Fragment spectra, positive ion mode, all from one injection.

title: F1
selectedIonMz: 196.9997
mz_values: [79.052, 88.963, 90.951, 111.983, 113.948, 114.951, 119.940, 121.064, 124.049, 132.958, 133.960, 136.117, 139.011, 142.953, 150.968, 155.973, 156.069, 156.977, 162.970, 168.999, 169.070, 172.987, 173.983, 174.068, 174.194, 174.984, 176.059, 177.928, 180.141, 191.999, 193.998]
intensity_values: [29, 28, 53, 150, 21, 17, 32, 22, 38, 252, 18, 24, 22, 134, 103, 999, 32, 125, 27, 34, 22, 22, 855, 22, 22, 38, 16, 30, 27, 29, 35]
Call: Likely inorganic or metal-containing ion. Confidence 0.80. Retention 0.8 min.

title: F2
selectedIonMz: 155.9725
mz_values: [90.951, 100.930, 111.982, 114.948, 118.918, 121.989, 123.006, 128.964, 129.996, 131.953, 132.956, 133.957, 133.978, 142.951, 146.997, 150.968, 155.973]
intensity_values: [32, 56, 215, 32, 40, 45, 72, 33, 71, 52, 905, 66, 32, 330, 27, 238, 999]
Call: Likely inorganic or metal-containing ion. Confidence 0.80. Retention 0.7 min.

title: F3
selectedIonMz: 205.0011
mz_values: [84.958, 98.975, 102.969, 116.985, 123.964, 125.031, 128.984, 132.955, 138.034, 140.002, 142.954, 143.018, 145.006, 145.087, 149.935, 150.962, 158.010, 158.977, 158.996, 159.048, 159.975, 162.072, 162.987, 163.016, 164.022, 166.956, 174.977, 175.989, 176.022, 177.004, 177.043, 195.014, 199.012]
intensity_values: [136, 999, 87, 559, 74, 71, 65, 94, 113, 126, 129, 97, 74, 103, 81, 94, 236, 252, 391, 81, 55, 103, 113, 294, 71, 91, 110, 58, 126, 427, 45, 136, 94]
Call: Tentative composition C6H6ClN2O4+. Retention 0.7 min.

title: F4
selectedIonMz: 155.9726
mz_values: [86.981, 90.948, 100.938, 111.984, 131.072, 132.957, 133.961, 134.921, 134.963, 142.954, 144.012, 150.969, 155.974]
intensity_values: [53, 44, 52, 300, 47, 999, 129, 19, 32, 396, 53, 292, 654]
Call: Likely inorganic or metal-containing ion. Confidence 0.80. Retention 0.8 min.

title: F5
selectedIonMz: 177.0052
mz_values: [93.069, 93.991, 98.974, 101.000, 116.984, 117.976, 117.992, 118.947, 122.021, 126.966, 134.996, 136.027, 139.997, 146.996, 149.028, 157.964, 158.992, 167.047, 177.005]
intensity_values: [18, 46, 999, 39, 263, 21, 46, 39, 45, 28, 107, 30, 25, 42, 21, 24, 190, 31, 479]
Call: Likely inorganic or metal-containing ion. Confidence 0.80. Retention 0.8 min.

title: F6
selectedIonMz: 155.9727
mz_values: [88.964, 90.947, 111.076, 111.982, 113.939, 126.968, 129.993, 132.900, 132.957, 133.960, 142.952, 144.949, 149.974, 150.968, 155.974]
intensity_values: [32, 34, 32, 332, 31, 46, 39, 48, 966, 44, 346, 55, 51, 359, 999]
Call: Likely inorganic or metal-containing ion. Confidence 0.80. Retention 0.8 min.

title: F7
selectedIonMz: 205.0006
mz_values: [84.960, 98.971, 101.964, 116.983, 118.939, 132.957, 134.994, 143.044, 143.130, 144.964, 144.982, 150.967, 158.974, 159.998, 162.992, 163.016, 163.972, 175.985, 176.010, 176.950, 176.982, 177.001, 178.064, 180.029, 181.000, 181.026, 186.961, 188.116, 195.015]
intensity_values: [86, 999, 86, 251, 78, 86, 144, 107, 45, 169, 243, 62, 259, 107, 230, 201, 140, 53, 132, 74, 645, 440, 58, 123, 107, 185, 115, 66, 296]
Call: Tentative composition C6H6ClN2O4+. A better scan would help confirm this. Much of the strong signal is not assigned to this ion. Retention 0.8 min.

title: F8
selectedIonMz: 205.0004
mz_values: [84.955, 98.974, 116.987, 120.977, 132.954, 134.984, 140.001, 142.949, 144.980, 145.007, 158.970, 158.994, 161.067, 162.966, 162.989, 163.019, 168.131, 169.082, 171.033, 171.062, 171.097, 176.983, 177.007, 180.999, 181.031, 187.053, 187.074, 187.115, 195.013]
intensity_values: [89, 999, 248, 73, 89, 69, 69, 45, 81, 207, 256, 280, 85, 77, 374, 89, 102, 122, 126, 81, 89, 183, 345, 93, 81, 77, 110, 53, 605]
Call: Likely inorganic or metal-containing ion. Confidence 0.80. Retention 0.8 min.

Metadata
MS platform: maXis
Sample metadata: run type: blank
Data set: CalTech murine model autism study
Keywords: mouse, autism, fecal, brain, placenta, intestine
